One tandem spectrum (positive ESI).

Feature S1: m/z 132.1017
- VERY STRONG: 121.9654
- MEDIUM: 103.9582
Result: The ion is C6H14NO2+. This scan alone may not settle the call. Much of the strong signal is not assigned to this ion. Retention 561 s.

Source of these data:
Organism: Homo sapiens
Mass spectrometer: maXis
Preparation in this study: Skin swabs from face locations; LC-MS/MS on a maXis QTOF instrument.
Sample: time: day 14, 88 hours after use; material: facial skin swab; treatment: Colgate facial cleanser
Title: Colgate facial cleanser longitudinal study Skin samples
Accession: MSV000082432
